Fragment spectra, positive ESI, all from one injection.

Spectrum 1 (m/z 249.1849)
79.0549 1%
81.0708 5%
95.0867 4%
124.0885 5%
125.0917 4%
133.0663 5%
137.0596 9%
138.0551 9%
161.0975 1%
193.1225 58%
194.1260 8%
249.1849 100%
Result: The ion is C16H25O2+. A better scan would help confirm this. Estimated probability 0.97. Retention 314 s.
Peak assignments: 249.1849: C16H25O2+ (precursor); 193.1225: C12H17O2+ loss of C4H8; 137.0596: C8H9O2+; 81.0708: C6H9+

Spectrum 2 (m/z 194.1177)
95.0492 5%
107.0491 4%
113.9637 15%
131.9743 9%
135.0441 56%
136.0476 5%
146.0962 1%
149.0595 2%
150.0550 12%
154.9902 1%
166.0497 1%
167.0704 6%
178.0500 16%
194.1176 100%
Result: Ion C11H16NO2+, likely [M+H]+ of C11H15NO2; structure open. Estimated probability 0.73. Retention 314 s.
Peak assignments: 194.1176: C11H16NO2+ (precursor); 150.0550: C8H8NO2+ loss of C3H8; 135.0441: C8H7O2+ loss of C3H9N; 107.0491: C7H7O+ loss of C4H9NO; 95.0492: C6H7O+ loss of C5H9NO

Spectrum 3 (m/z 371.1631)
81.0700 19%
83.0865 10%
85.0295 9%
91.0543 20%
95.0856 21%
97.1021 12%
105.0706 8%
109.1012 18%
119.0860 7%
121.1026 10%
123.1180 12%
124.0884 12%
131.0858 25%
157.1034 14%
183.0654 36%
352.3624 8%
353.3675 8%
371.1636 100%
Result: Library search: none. No confident formula. Fragments with one fitting formula: 131.0858 C10H11+, 119.0860 C9H11+, 109.1012 C8H13+, 105.0706 C8H9+, 97.1021 C7H13+, 95.0856 C7H11+, 91.0543 C7H7+, 83.0865 C6H11+, 81.0700 C6H9+. Commonly read as 91.0543 (benzyl or tropylium), though other structures fit. Retention 314 s.

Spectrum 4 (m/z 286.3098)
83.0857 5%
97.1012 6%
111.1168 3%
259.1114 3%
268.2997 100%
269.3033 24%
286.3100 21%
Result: [M+H]+ of C18H39NO; a weak lead is 1-aminooctadecan-4-ol, CCCCCCCCCCCCCCC(O)CCCN or something close to it. Estimated probability 0.53. Retention 315 s.
Peak assignments: 286.3100: C18H40NO+ (precursor); 268.2997: C18H38N+ loss of H2O; 97.1012: C7H13+; 83.0857: C6H11+

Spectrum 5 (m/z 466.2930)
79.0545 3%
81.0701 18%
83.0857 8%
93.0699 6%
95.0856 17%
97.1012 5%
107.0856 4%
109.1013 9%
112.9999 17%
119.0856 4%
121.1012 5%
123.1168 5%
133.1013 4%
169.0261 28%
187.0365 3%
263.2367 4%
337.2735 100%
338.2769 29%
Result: [M+NH4]+ of C22H41O7P; a weak lead is CCCCCC=CCC=CCCCCCCCC(=O)OCC(O)COP(=O)(O)OC or something close to it. Class: Glycerophospholipids. Estimated probability 0.51. Retention 316 s.
Peak assignments: 337.2735: C21H37O3+; 263.2367: C18H31O+; 169.0261: C4H10O5P+; 123.1168: C9H15+; 121.1012: C9H13+; 112.9999: CH6O4P+; 109.1013: C8H13+; 107.0856: C8H11+; 97.1012: C7H13+; 95.0856: C7H11+; 93.0699: C7H9+; 83.0857: C6H11+; 81.0701: C6H9+
Possible structures for C22H41O7P [M+NH4]+ (probability): CCCCCC=CCC=CCCCCCCCC(=O)OCC(O)COP(=O)(O)OC 51%; CCCCCC=CCC=CCCCCCCCC(=O)OC(CO)COP(=O)(O)OC (in silico) 4%; not listed 45%

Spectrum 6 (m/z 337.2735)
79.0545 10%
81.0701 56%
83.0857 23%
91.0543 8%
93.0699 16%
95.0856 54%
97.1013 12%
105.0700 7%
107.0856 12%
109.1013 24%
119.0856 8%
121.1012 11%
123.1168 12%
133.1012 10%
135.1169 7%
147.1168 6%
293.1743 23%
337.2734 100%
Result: A weak lead: MG 18:2, C21H38O4, [M+H-H2O]+. Estimated probability 0.58. Retention 316 s.
Peak assignments: 337.2734: C21H37O3+ (precursor); 147.1168: C11H15+; 135.1169: C10H15+; 133.1012: C10H13+; 123.1168: C9H15+; 121.1012: C9H13+; 119.0856: C9H11+; 109.1013: C8H13+; 107.0856: C8H11+; 105.0700: C8H9+; 97.1013: C7H13+; 95.0856: C7H11+; 93.0699: C7H9+; 91.0543: C7H7+; 83.0857: C6H11+; 81.0701: C6H9+; 79.0545: C6H7+

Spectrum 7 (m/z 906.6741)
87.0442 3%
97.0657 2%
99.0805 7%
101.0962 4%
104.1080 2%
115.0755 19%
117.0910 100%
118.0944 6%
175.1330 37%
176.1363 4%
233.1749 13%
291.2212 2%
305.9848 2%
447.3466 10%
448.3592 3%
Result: Likely CC(O)COC(C)COC(C)COC(C)COC(C)COC(C)COC(C)COC(C)COC(C)COC(C)COC(C)COC(C)COC(C)COC(C)COC(C)CO (C45H92O16, [M+NH4]+). Class: Organooxygen compounds. Estimated probability 0.77. Retention 317 s.
Peak assignments: 447.3466: C28H47O4+; 233.1749: C12H25O4+; 175.1330: C9H19O3+; 117.0910: C6H13O2+; 115.0755: C6H11O2+; 101.0962: C6H13O+; 99.0805: C6H11O+
Possible structures for C45H92O16 [M+NH4]+ (probability): CC(O)COC(C)COC(C)COC(C)COC(C)COC(C)COC(C)COC(C)COC(C)COC(C)COC(C)COC(C)COC(C)COC(C)COC(C)CO 77%; not listed 23%

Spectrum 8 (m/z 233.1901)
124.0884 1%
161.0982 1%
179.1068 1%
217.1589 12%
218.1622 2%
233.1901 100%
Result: Ion C16H25O+, likely [M+H]+ of C16H24O; structure open. Estimated probability 0.81. Retention 318 s.
Peak assignments: 233.1901: C16H25O+ (precursor); 217.1589: C15H21O+ loss of CH4
Possible structures for C16H24O [M+H]+ (probability): 1-(3,5-ditert-butylphenyl)ethanone, CC(=O)c1cc(C(C)(C)C)cc(C(C)(C)C)c1 11%; p-Octylacetophenone, CCCCCCCCc1ccc(C(C)=O)cc1 4%; not listed 85%

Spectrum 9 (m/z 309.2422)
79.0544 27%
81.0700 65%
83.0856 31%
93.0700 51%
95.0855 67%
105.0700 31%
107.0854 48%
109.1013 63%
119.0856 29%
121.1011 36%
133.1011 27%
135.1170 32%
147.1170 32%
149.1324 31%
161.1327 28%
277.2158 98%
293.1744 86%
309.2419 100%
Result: Likely the lipid FA 18:3;O methyl ester (C19H32O3, [M+H]+). Estimated probability 0.72. Retention 318 s.
Peak assignments: 309.2419: C19H33O3+ (precursor); 277.2158: C18H29O2+ loss of CH4O; 161.1327: C12H17+; 149.1324: C11H17+; 147.1170: C11H15+; 135.1170: C10H15+; 133.1011: C10H13+; 121.1011: C9H13+; 119.0856: C9H11+; 109.1013: C8H13+; 107.0854: C8H11+; 105.0700: C8H9+; 95.0855: C7H11+; 93.0700: C7H9+; 83.0856: C6H11+; 81.0700: C6H9+; 79.0544: C6H7+

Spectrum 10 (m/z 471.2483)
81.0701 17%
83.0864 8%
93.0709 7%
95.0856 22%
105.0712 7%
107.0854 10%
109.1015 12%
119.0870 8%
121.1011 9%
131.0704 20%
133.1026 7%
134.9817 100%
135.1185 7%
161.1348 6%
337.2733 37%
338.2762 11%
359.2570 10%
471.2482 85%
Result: [M+Na]+ of C22H41O7P; a weak lead is CCCCCC=CCC=CCCCCCCCC(=O)OCC(O)COP(=O)(O)OC or something close to it. Class: Glycerophospholipids. A better scan would help confirm this. Estimated probability 0.52. Retention 319 s.
Peak assignments: 471.2482: C22H41NaO7P+ (precursor); 359.2570: C21H36NaO3+; 134.9817: CH5NaO4P+; 131.0704: C6H11O3+; 121.1011: C9H13+; 109.1015: C8H13+; 107.0854: C8H11+; 95.0856: C7H11+; 83.0864: C6H11+; 81.0701: C6H9+
Possible structures for C22H41O7P [M+Na]+ (probability): CCCCCC=CCC=CCCCCCCCC(=O)OCC(O)COP(=O)(O)OC 35%; CCCCCC=CCC=CCCCCCCCC(=O)OC(CO)COP(=O)(O)OC (in silico) 5%; not listed 60%

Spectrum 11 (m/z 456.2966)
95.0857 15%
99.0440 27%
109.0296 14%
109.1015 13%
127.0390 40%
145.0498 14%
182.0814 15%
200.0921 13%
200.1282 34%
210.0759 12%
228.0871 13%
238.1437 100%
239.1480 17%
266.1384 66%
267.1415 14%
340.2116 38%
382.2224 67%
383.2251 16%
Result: Tentative composition C24H42NO7+. Estimated probability 0.77. Retention 320 s.
Peak assignments: 382.2224: C20H32NO6+ loss of C4H10O; 340.2116: C18H30NO5+; 266.1384: C14H20NO4+; 238.1437: C13H20NO3+; 228.0871: C10H14NO5+; 210.0759: C10H12NO4+; 200.1282: C10H18NO3+; 200.0921: C9H14NO4+; 182.0814: C9H12NO3+; 145.0498: C6H9O4+; 127.0390: C6H7O3+; 109.1015: C8H13+; 99.0440: C5H7O2+; 95.0857: C7H11+

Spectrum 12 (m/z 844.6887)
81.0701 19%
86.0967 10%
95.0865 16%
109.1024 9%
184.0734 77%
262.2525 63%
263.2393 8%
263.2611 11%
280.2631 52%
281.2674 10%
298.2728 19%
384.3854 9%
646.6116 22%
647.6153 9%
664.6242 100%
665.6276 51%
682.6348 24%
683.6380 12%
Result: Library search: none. No confident formula. Neutral losses: C6H10O5 to 682.6348, C6H12O6 to 664.6242. Fragments with one fitting formula: 95.0865 C7H11+, 86.0967 C5H12N+, 81.0701 C6H9+. Retention 320 s.

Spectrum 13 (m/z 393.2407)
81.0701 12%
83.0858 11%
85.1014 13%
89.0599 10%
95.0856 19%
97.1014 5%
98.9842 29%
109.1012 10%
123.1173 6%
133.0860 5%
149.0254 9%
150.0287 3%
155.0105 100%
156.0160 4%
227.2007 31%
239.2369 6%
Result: The ion is C19H38O6P+. Class: Glycerophospholipids. Estimated probability 0.99. Retention 321 s.
Peak assignments: 239.2369: C16H31O+; 227.2007: C14H27O2+; 155.0105: C3H8O5P+; 133.0860: C6H13O3+; 123.1173: C9H15+; 109.1012: C8H13+; 98.9842: H4O4P+; 97.1014: C7H13+; 95.0856: C7H11+; 89.0599: C4H9O2+; 85.1014: C6H13+; 83.0858: C6H11+; 81.0701: C6H9+

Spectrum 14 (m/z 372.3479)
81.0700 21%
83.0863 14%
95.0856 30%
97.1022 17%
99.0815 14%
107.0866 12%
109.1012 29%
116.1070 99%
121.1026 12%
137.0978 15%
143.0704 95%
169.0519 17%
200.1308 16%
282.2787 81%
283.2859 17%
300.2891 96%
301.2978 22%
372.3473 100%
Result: Ion C22H46NO3+, likely [M+H]+ of C22H45NO3; structure open. Estimated probability 0.78. Retention 323 s.
Peak assignments: 372.3473: C22H46NO3+ (precursor); 300.2891: C18H38NO2+ loss of C4H8O; 282.2787: C18H36NO+ loss of C4H10O2; 143.0704: C7H11O3+; 116.1070: C6H14NO+; 109.1012: C8H13+; 97.1022: C7H13+; 95.0856: C7H11+; 83.0863: C6H11+; 81.0700: C6H9+

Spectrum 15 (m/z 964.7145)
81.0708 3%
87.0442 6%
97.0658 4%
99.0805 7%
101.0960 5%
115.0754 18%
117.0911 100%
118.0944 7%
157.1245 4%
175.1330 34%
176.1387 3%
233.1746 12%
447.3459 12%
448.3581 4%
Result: Likely CC(O)COC(C)COC(C)COC(C)COC(C)COC(C)COC(C)COC(C)COC(C)COC(C)COC(C)COC(C)COC(C)COC(C)COC(C)COC(C)CO (C48H98O17, [M+NH4]+). Class: Organooxygen compounds. Estimated probability 0.75. Retention 323 s.
Peak assignments: 447.3459: C28H47O4+; 233.1746: C12H25O4+; 175.1330: C9H19O3+; 117.0911: C6H13O2+; 115.0754: C6H11O2+; 101.0960: C6H13O+; 99.0805: C6H11O+; 97.0658: C6H9O+; 87.0442: C4H7O2+
Possible structures for C48H98O17 [M+NH4]+ (probability): CC(O)COC(C)COC(C)COC(C)COC(C)COC(C)COC(C)COC(C)COC(C)COC(C)COC(C)COC(C)COC(C)COC(C)COC(C)COC(C)CO 75%; not listed 25%

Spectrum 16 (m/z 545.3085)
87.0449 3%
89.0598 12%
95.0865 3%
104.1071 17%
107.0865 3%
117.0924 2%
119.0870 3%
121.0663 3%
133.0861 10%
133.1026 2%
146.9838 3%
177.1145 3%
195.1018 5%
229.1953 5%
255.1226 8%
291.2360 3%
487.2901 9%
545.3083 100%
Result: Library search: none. No confident formula. Fragments with one fitting formula: 107.0865 C8H11+, 104.1071 C5H14NO+, 95.0865 C7H11+, 89.0598 C4H9O2+, 87.0449 C4H7O2+. Commonly read as 104.1071 (choline), 89.0598 (polyethylene glycol unit), though other structures fit. Retention 324 s.

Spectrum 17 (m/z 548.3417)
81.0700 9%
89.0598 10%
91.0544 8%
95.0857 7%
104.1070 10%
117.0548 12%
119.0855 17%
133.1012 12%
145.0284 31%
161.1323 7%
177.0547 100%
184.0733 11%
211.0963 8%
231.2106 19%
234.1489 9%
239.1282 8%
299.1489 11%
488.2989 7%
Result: Tentative composition C27H50NO10+. Estimated probability 0.51. Retention 327 s.
Peak assignments: 299.1489: C15H23O6+; 239.1282: C13H19O4+; 234.1489: C14H20NO2+; 231.2106: C17H27+; 211.0963: C11H15O4+; 184.0733: C9H12O4+•; 177.0547: C10H9O3+; 161.1323: C12H17+; 145.0284: C9H5O2+; 133.1012: C10H13+; 119.0855: C9H11+; 117.0548: C5H9O3+; 104.1070: C5H14NO+; 95.0857: C7H11+; 91.0544: C7H7+; 89.0598: C4H9O2+; 81.0700: C6H9+

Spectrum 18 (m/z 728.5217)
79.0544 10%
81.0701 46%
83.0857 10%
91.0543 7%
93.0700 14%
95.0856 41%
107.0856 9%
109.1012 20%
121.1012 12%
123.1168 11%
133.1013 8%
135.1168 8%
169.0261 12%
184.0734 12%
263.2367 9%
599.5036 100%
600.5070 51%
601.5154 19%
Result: Likely CCCCCC=CCC=CCCCCCCCC(=O)OCC(COP(=O)(O)OC)OC(=O)CCCCCCCC=CCC=CCCCCC or a close isomer (C40H71O8P, [M+NH4]+). Estimated probability 0.72. Retention 328 s.
Peak assignments: 599.5036: C39H67O4+; 263.2367: C18H31O+; 184.0734: C5H15NO4P+; 169.0261: C4H10O5P+; 135.1168: C10H15+; 133.1013: C10H13+; 123.1168: C9H15+; 121.1012: C9H13+; 109.1012: C8H13+; 107.0856: C8H11+; 95.0856: C7H11+; 93.0700: C7H9+; 91.0543: C7H7+; 83.0857: C6H11+; 81.0701: C6H9+; 79.0544: C6H7+
Possible structures for C40H71O8P [M+NH4]+ (probability): CCCCCC=CCC=CCCCCCCCC(=O)OCC(COP(=O)(O)OC)OC(=O)CCCCCCCC=CCC=CCCCCC 72%; CCC=CCC=CCC=CCCCCCCCCCC(=O)OC(COC(=O)CCCCCCCC=CCCCCCC)COP(=O)(O)OC 3%; not listed 25%

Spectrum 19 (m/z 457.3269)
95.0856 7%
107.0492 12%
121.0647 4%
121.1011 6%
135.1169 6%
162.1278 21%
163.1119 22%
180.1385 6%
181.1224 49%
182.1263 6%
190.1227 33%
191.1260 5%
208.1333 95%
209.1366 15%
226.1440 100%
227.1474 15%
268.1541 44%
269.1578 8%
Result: Tentative composition C24H45N2O6+. This ion alone may not settle the call. Estimated probability 0.77. Retention 329 s.
Peak assignments: 268.1541: C14H22NO4+; 226.1440: C12H20NO3+; 208.1333: C12H18NO2+; 190.1227: C12H16NO+; 181.1224: C11H17O2+; 180.1385: C11H18NO+; 163.1119: C11H15O+; 162.1278: C11H16N+; 135.1169: C10H15+; 121.1011: C9H13+; 121.0647: C8H9O+; 107.0492: C7H7O+; 95.0856: C7H11+

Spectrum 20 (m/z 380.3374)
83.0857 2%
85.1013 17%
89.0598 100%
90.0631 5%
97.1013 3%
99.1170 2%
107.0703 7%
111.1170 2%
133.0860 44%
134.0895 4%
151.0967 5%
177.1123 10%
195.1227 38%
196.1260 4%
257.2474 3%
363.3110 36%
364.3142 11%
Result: Likely 3,6,9,12-Tetraoxatetracosan-1-ol, CCCCCCCCCCCCOCCOCCOCCOCCO or a close isomer (C20H42O5, [M+NH4]+). Class: Organooxygen compounds. Estimated probability 0.82. Retention 330 s.
Peak assignments: 363.3110: C20H43O5+ loss of NH3; 195.1227: C8H19O5+; 151.0967: C6H15O4+; 107.0703: C4H11O3+; 85.1013: C6H13+
Possible structures for C20H42O5 [M+NH4]+ (probability): 3,6,9,12-Tetraoxatetracosan-1-ol, CCCCCCCCCCCCOCCOCCOCCOCCO 82%; 2-[2-[2-[2-(3-methylundecoxy)ethoxy]ethoxy]ethoxy]ethanol, CCCCCCCCC(C)CCOCCOCCOCCOCCO 6%; not listed 12%

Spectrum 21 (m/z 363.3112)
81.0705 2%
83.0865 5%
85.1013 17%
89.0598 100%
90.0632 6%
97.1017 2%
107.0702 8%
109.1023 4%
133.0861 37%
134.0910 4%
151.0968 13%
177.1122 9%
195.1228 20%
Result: [M+H]+ of C20H42O5; a weak lead is 3,6,9,12-Tetraoxatetracosan-1-ol, CCCCCCCCCCCCOCCOCCOCCOCCO or something close to it. Class: Organooxygen compounds. Estimated probability 0.58. Retention 331 s.
Peak assignments: 195.1228: C8H19O5+; 151.0968: C6H15O4+; 107.0702: C4H11O3+; 85.1013: C6H13+; 83.0865: C6H11+
Possible structures for C20H42O5 [M+H]+ (probability): 3,6,9,12-Tetraoxatetracosan-1-ol, CCCCCCCCCCCCOCCOCCOCCOCCO 30%; 2-[2-[2-[2-(3-methylundecoxy)ethoxy]ethoxy]ethoxy]ethanol, CCCCCCCCC(C)CCOCCOCCOCCOCCO 3%; not listed 67%

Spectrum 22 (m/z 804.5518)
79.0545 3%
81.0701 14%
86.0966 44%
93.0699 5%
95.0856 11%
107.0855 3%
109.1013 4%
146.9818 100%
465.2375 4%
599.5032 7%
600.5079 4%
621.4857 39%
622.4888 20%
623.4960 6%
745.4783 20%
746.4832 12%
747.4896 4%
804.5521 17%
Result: A weak lead: PC 36:4, C44H80NO8P, [M+Na]+. Estimated probability 0.60. Retention 331 s.
Peak assignments: 804.5521: C44H80NNaO8P+ (precursor); 746.4832: C41H72NaO8P+•; 745.4783: C41H71NaO8P+ loss of C3H9N; 146.9818: C2H5NaO4P+; 109.1013: C8H13+; 95.0856: C7H11+; 93.0699: C7H9+; 86.0966: C5H12N+; 81.0701: C6H9+

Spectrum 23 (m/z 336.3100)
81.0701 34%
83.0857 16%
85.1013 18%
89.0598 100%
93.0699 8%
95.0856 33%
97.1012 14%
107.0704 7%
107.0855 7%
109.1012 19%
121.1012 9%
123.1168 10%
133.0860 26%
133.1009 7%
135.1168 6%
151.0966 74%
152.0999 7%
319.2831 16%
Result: Likely Triethylene Glycol Monododecyl Ether, CCCCCCCCCCCCOCCOCCOCCO or a close isomer (C18H38O4, [M+NH4]+). Class: Organooxygen compounds. Estimated probability 0.78. Retention 331 s.
Peak assignments: 319.2831: C18H39O4+ loss of NH3; 151.0966: C6H15O4+; 135.1168: C10H15+; 133.1009: C10H13+; 123.1168: C9H15+; 121.1012: C9H13+; 109.1012: C8H13+; 107.0855: C8H11+; 107.0704: C4H11O3+; 97.1012: C7H13+; 95.0856: C7H11+; 93.0699: C7H9+; 85.1013: C6H13+; 83.0857: C6H11+; 81.0701: C6H9+
Possible structures for C18H38O4 [M+NH4]+ (probability): Triethylene Glycol Monododecyl Ether, CCCCCCCCCCCCOCCOCCOCCO 78%; 2-[2-[2-(3-methylundecoxy)ethoxy]ethoxy]ethanol, CCCCCCCCC(C)CCOCCOCCOCCO 3%; not listed 19%

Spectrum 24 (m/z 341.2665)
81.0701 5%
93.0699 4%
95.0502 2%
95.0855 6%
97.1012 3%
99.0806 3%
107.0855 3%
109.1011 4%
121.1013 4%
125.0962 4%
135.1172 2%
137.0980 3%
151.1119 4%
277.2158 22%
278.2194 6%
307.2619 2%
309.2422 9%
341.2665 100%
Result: The ion is C18H38NaO4+. Class: Organooxygen compounds. This ion alone may not settle the call. Estimated probability 0.98. Retention 331 s.
Peak assignments: 341.2665: C18H38NaO4+ (precursor); 151.1119: C10H15O+; 135.1172: C10H15+; 125.0962: C8H13O+; 121.1013: C9H13+; 109.1011: C8H13+; 107.0855: C8H11+; 99.0806: C6H11O+; 97.1012: C7H13+; 95.0855: C7H11+; 95.0502: C6H7O+; 93.0699: C7H9+; 81.0701: C6H9+

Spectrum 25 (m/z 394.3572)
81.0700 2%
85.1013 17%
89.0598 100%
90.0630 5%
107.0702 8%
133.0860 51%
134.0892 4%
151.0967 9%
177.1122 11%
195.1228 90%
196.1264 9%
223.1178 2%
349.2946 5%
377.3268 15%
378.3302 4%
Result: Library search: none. No confident formula. Fragments with one fitting formula: 107.0702 C4H11O3+, 89.0598 C4H9O2+, 85.1013 C6H13+. Commonly read as 89.0598 (polyethylene glycol unit), though other structures fit. Retention 334 s.

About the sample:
Sample origin: Zea mays with Bacillus subtilis
Acquired on: Q-Exactive
Study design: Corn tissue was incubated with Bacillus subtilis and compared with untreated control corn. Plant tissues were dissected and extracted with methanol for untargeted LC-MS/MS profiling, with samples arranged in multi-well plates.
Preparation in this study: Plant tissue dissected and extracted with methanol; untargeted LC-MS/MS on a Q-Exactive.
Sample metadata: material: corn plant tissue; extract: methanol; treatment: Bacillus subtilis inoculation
Study: Corn-Bacillus Interaction V
